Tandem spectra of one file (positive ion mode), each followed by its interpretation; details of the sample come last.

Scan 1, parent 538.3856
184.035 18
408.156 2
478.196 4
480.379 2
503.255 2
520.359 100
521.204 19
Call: Tentative composition C27H57NO7P+. Much of the strong signal is not assigned to this ion. Retention time: 10.2 min.

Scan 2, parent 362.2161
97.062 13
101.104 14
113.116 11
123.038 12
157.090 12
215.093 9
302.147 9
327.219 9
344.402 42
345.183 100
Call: The ion is C17H32NO7+. This scan alone may not settle the call. Retention time: 9.9 min.

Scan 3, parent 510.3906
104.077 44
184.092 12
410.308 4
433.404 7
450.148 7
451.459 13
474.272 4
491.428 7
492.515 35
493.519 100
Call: Tentative composition C26H57NO6P+. Retention time: 10.1 min.

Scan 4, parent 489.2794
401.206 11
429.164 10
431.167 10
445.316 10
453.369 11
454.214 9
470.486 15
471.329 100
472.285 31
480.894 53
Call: Tentative composition C26H42NaO7+. This scan alone may not settle the call. Retention time: 10.7 min.

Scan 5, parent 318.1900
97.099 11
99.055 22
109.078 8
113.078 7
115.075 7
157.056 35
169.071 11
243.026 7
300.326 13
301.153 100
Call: The ion is C15H28NO6+. This scan alone may not settle the call. Retention time: 13.0 min.

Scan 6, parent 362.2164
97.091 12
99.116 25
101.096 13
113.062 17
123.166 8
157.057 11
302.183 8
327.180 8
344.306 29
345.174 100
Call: The ion is C17H32NO7+. This scan alone may not settle the call. Retention time: 11.5 min.

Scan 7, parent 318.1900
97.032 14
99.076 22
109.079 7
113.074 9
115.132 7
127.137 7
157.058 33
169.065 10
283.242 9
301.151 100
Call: The ion is C15H28NO6+. This scan alone may not settle the call. Retention time: 12.6 min.

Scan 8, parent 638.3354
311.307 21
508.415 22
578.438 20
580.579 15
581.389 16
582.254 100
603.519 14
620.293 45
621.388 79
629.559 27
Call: Tentative composition C33H54NO7P2+. Another ion of the same compound would help confirm this. Much of the strong signal is not assigned to this ion. Retention time: 12.4 min.

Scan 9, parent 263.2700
104.992 14
109.101 3
123.080 3
132.138 100 C7H18NO+ (C7H17NO lost)
203.106 3
217.121 3
217.158 3
245.117 4
245.153 9
245.226 5
Call: Tentative composition C14H35N2O2+. Estimated probability 0.74. Retention time: 12.2 min.

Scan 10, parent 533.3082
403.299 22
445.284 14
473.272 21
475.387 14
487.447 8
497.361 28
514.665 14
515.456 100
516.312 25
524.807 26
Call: Tentative composition C28H46NaO8+. This scan alone may not settle the call. Retention time: 11.6 min.

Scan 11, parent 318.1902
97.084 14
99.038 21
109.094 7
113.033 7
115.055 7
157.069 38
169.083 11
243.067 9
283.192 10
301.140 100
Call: The ion is C15H28NO6+. This scan alone may not settle the call. Much of the strong signal is not assigned to this ion. Retention time: 10.0 min.

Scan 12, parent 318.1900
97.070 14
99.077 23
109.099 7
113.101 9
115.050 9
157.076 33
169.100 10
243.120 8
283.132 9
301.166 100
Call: The ion is C15H28NO6+. This scan alone may not settle the call. Retention time: 10.3 min.

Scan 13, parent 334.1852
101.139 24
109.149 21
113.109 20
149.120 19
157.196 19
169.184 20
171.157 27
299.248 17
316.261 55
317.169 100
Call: The ion is C15H28NO7+. This scan alone may not settle the call. Retention time: 12.6 min.

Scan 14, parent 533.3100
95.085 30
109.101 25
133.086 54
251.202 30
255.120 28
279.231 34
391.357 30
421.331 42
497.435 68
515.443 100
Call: Tentative composition C30H45O8+. Retention time: 12.8 min.

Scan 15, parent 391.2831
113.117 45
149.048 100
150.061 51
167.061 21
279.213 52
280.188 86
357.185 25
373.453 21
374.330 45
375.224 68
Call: Tentative composition C24H39O4+. Much of the strong signal is not assigned to this ion. Retention time: 12.7 min.

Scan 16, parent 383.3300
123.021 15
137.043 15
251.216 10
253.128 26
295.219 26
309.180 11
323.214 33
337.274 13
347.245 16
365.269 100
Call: Tentative composition C27H43O+. This scan alone may not settle the call. Retention time: 11.2 min.

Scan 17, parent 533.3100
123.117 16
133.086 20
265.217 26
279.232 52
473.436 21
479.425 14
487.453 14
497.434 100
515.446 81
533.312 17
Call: Low-mass fragments fit 133.086 C6H13O3+, 123.117 C9H15+. Often a marker: 133.086 (polyethylene glycol unit); isomers are possible. No confident formula. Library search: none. Retention time: 10.5 min.

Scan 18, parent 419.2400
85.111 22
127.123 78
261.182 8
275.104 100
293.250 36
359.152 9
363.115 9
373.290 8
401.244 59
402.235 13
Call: Low-mass fragments fit 127.123 C7H15N2+. No confident formula. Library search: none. Retention time: 13.3 min.

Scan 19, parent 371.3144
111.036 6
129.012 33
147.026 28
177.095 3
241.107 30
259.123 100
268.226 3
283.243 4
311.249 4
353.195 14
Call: The ion is C22H43O4+. This scan alone may not settle the call. Much of the strong signal is not assigned to this ion. Retention time: 12.0 min.

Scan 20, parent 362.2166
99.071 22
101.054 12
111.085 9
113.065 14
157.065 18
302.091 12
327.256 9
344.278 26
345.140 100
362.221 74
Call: The ion is C17H32NO7+. This scan alone may not settle the call. Retention time: 11.1 min.

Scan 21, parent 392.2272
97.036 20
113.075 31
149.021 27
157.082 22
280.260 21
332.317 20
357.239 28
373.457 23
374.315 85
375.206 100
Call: Tentative composition C18H34NO8+. This scan alone may not settle the call. Retention time: 10.4 min.

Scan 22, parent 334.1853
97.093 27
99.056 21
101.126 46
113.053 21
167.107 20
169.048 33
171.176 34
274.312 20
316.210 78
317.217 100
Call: The ion is C15H28NO7+. This scan alone may not settle the call. Retention time: 12.1 min.

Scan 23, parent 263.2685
95.085 2
104.992 11
109.101 3
123.080 4
132.138 100 C7H18NO+ (C7H17NO lost)
137.096 3
203.107 4
217.159 3
245.153 6
245.226 5
Call: Tentative composition C14H35N2O2+. Estimated probability 0.74. Retention time: 12.6 min.

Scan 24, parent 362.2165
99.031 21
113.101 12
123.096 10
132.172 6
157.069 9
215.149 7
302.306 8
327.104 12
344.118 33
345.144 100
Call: The ion is C17H32NO7+. This scan alone may not settle the call. Retention time: 10.4 min.

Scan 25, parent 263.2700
104.992 16
109.101 4
123.080 3
132.138 100 C7H18NO+ (C7H17NO lost)
137.096 3
203.107 3
245.117 4
245.153 7
245.190 2
245.226 8
Call: Tentative composition C14H35N2O2+. Estimated probability 0.74. Retention time: 10.5 min.

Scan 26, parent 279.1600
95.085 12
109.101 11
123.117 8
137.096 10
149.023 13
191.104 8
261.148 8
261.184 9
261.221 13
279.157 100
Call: Low-mass fragments fit 137.096 C9H13O+, 123.117 C9H15+, 109.101 C8H13+, 95.085 C7H11+. No confident formula. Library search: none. Retention time: 11.7 min.

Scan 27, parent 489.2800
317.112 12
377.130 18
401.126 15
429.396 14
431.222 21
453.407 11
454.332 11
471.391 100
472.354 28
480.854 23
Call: Tentative composition C26H42NaO7+. This scan alone may not settle the call. Retention time: 11.2 min.

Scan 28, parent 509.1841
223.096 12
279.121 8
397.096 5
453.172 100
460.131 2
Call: Formula candidates: C26H29N4O5S+ (score 0.10, explains 90%). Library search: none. Retention time: 12.3 min.

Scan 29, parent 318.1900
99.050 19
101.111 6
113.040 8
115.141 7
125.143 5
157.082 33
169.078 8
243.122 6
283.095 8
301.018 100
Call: The ion is C15H28NO6+. This scan alone may not settle the call. Much of the strong signal is not assigned to this ion. Retention time: 11.7 min.

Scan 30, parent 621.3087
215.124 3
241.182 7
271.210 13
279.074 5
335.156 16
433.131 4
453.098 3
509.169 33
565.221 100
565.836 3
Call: The ion is C33H51O7P2+. This scan alone may not settle the call. Much of the strong signal is not assigned to this ion. Retention time: 12.4 min.

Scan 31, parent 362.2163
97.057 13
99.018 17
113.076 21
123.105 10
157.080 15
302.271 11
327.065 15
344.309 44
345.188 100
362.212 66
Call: The ion is C17H32NO7+. This scan alone may not settle the call. Retention time: 13.1 min.

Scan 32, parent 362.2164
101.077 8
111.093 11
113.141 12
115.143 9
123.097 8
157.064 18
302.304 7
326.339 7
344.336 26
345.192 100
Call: The ion is C17H32NO7+. This scan alone may not settle the call. Retention time: 11.9 min.

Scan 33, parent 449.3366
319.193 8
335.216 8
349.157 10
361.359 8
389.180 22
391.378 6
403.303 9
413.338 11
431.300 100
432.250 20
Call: Tentative composition C26H45N2O4+. This scan alone may not settle the call. Retention time: 11.9 min.

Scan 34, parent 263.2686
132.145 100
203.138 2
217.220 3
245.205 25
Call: Tentative composition C14H35N2O2+. This scan alone may not settle the call. Much of the strong signal is not assigned to this ion. Retention time: 11.8 min.

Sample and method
Organism or sample type: Homo sapiens
MS platform: LTQ Velos ETD
Clinical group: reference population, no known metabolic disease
Material: blood plasma
Method: LC-MS/MS lipidomics positive mode
Dataset: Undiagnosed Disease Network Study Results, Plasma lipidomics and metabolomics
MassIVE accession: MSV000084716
